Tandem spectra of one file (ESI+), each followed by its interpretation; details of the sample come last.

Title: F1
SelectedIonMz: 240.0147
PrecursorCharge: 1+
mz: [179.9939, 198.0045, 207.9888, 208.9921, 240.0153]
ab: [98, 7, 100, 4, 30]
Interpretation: [M+H]+ of C10H9NO2S2, probably methyl 2-(1,3-benzothiazol-2-ylsulfanyl)acetate, COC(=O)CSc1nc2ccccc2s1. Class: Benzothiazoles. Estimated probability 0.80. Eluted at 860 s.
Possible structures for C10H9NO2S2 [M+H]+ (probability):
methyl 2-(1,3-benzothiazol-2-ylsulfanyl)acetate, COC(=O)CSc1nc2ccccc2s1: 0.80
none of these: 0.20
Assigned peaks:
179.9939: C8H6NS2+ (piece *CSc1nc2ccccc2s1)
198.0045: C8H8NOS2+
207.9888: C9H6NOS2+
240.0153: C10H10NO2S2+ precursor

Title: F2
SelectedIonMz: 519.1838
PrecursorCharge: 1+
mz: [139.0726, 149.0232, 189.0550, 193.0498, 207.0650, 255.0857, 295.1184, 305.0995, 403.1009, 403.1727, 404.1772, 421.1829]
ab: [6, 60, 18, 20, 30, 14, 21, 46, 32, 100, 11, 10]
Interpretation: Ion C24H32NaO11+, likely [M+Na]+ of C24H32O11; structure open. A better scan would help confirm this. Estimated probability 0.91. Eluted at 863 s.
Assigned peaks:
139.0726: C6H12NaO2+
149.0232: C8H5O3+
189.0550: C11H9O3+
193.0498: C10H9O4+
207.0650: C11H11O4+
255.0857: C12H15O6+
305.0995: C14H18NaO6+
403.1727: C20H28NaO7+
421.1829: C20H30NaO8+

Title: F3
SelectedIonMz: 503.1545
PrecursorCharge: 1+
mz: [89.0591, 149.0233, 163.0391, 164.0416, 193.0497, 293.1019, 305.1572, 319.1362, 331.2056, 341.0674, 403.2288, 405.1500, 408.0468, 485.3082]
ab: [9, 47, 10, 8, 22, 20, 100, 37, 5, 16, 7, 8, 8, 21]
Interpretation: Ion formula probably C25H27O11+. Eluted at 864 s.

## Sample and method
Source given for the study: environmental samples
Acquired on: Q Exactive
Preparation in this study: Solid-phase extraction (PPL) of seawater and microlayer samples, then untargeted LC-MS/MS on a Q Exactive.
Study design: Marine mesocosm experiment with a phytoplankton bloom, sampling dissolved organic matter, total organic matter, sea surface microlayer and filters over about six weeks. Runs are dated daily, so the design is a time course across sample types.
Setting: seaspray mesocosm
Material: dissolved organic matter
Extract: solid-phase extraction (PPL)
Data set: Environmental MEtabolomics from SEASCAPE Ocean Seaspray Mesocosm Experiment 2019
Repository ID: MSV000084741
